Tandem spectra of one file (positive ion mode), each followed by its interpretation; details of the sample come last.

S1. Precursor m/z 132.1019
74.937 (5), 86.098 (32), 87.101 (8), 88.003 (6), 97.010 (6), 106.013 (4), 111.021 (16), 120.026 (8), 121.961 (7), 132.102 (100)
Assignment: Ion formula C6H14NO2+; adduct and structure open. A better scan would help confirm this. Retention 11.3 min.

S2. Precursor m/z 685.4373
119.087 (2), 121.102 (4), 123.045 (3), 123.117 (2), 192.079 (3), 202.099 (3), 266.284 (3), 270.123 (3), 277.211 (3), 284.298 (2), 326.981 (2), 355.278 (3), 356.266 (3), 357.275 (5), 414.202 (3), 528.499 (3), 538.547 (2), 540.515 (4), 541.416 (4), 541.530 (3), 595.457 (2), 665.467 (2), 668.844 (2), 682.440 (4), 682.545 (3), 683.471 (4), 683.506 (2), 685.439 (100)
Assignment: Best ion formula, uncertain: C42H63NaO4P+. This ion alone may not settle the call. Retention 11.3 min.

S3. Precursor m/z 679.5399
81.072 (2), 161.032 (2), 184.073 (16, C5H15NO4P+), 225.206 (2), 252.270 (2), 270.277 (3), 294.275 (3), 312.287 (7), 340.322 (2), 397.373 (2), 495.270 (3), 520.505 (9), 521.517 (8), 524.428 (3), 536.503 (11, C34H66NO3+), 537.491 (8), 538.522 (100), 539.524 (37), 540.533 (5, C34H70NO3+), 551.331 (5), 607.382 (4), 663.451 (16), 664.447 (4), 665.466 (3), 676.534 (4), 677.429 (3), 677.528 (5), 679.540 (30, C36H76N2O7P+ precursor)
Assignment: Best ion formula, uncertain: C36H76N2O7P+. Retention 11.4 min.

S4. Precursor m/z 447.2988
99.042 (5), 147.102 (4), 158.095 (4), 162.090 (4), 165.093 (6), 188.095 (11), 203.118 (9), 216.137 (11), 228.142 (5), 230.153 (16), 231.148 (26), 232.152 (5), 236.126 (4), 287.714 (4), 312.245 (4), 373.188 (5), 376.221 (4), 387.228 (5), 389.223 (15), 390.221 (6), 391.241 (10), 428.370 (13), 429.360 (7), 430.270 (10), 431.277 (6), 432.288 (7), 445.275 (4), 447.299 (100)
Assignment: Best ion formula, uncertain: C29H39N2O2+. Retention 11.1 min.

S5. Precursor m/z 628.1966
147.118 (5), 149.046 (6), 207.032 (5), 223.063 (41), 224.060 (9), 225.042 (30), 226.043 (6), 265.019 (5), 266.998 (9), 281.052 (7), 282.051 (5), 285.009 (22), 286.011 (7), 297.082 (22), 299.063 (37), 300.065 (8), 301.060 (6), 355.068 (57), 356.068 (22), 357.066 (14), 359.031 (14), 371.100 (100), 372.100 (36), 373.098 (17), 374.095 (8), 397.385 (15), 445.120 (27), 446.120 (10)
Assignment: Reads as siloxane background ion. Retention 11.4 min.

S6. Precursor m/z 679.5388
135.115 (3), 169.156 (3), 184.072 (10, C5H15NO4P+), 264.268 (3), 294.276 (4), 312.291 (11, C19H38NO2+), 322.304 (3), 439.194 (6), 495.270 (5), 520.511 (9, C34H66NO2+), 521.510 (4), 536.505 (7, C34H66NO3+), 537.487 (7), 538.520 (100, C34H68NO3+), 539.463 (4), 539.524 (44), 540.523 (4), 551.327 (5), 552.327 (4), 607.329 (4), 607.394 (5), 663.451 (9), 664.454 (4), 666.252 (3), 676.529 (4), 677.477 (5), 677.531 (8), 679.546 (18, C36H76N2O7P+ precursor)
Assignment: Best ion formula, uncertain: C36H76N2O7P+. Retention 11.4 min.

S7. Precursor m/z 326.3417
121.101 (1, C9H13+), 144.138 (2, C8H18NO+), 158.153 (1, C9H20NO+), 256.264 (13, C16H34NO+ (loss of C5H10)), 257.265 (3), 267.269 (1, C18H35O+ (loss of C3H9N)), 285.272 (1), 326.341 (100, C21H44NO+ precursor)
Assignment: Ion C21H44NO+, likely [M+H]+ of C21H43NO; structure open. Class: Fatty Acyls. Retention 11.3 min.
Candidates for C21H43NO [M+H]+, with the chance of each: amylamine-C16:0, CCCCCCCCCCCCCCCC(=O)NCCCCC: 0.16 | N-(3-methylbutyl)hexadecanamide, CCCCCCCCCCCCCCCC(=O)NCCC(C)C: 0.10 | CCCCCCCCCCCCCCCC(=O)NCC(C)CC (in silico): 0.06 | none of these: 0.68

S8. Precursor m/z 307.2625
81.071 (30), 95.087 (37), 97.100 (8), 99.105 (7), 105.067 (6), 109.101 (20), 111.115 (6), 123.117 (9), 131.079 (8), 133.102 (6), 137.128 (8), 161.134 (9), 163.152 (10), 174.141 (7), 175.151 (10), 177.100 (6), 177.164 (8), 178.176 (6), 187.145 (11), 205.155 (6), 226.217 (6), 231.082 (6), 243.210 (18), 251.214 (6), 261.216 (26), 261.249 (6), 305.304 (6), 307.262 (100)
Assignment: Ion formula C20H35O2+; adduct and structure open. Retention 11.2 min.

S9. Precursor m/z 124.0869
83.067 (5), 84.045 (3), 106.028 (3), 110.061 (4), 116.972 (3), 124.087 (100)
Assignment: Best ion formula, uncertain: C6H10N3+. A better scan would help confirm this. Retention 11.2 min.

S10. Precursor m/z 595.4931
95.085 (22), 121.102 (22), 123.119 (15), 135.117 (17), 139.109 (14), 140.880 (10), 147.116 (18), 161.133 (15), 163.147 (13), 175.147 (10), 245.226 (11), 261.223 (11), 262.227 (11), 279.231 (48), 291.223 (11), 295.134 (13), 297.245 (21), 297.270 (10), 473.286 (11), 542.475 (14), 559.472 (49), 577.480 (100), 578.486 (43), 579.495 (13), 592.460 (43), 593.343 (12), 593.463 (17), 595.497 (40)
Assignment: Best ion formula, uncertain: C36H67O6+. Retention 11.3 min.

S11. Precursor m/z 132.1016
86.097 (100, C5H12N+ (loss of CH2O2)), 88.006 (8), 97.014 (9), 98.007 (2), 110.016 (6), 112.022 (6), 115.965 (8), 120.026 (12), 121.021 (5), 132.101 (95, C6H14NO2+ precursor)
Assignment: [M+H]+ of C6H13NO2; a weak lead is Leucine, CC(C)CC(N)C(=O)O or something close to it. Class: Carboxylic acids and derivatives. Retention 11.4 min.
Candidates for C6H13NO2 [M+H]+, with the chance of each: Leucine, CC(C)CC(N)C(=O)O: 0.52 | Isoleucine, CCC(C)C(N)C(=O)O: 0.07 | none of these: 0.41

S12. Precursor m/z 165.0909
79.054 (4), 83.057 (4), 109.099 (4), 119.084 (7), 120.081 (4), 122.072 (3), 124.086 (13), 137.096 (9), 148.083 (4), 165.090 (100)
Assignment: Mass differences fit CO to 137.096. Low-mass fragments fit 124.086 C6H10N3+, 120.081 C8H10N+, 79.054 C6H7+. Often a marker: 120.081 (phenylalanine immonium); isomers are possible. Formula: undetermined. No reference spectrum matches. Retention 11.2 min.

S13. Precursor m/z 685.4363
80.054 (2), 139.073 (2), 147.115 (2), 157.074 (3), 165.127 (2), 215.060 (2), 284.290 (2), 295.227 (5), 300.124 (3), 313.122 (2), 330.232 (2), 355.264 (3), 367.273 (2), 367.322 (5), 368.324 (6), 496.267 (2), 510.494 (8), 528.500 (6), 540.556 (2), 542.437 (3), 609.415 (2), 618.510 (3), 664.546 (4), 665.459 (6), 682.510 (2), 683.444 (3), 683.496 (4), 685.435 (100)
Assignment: Best ion formula, uncertain: C42H63NaO4P+. This ion alone may not settle the call. Retention 11.3 min.

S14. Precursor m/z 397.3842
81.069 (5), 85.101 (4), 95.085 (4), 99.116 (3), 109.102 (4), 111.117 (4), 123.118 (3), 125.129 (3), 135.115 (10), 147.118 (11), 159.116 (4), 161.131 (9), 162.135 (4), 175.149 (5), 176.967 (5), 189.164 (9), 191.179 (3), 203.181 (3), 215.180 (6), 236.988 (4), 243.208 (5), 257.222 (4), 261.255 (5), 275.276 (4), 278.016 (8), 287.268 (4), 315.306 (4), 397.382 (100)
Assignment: Best ion formula, uncertain: C29H49+. A better scan would help confirm this. Retention 11.4 min.

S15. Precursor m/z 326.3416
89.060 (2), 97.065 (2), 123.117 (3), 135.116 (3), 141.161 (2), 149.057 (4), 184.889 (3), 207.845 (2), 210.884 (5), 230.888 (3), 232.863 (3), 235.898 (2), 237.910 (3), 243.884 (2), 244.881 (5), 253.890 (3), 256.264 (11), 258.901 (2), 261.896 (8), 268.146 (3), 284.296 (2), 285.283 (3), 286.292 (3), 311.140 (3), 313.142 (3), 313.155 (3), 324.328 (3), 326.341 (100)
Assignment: Ion formula C21H44NO+; adduct and structure open. A better scan would help confirm this. Retention 11.3 min.

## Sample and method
Sample origin: Mus musculus
Acquired on: maXis
Study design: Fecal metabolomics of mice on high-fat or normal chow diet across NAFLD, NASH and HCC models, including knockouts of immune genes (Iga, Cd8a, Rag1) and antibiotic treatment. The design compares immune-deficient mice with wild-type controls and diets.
Sample: method: reverse phase C18, ESI positive, maXis Impact HD; strain: C57Bl/6; time: 6 months; material: feces; extract: ethanol-water (9:1); antibiotics: none; treatment: normal chow diet; genotype: wild type
Data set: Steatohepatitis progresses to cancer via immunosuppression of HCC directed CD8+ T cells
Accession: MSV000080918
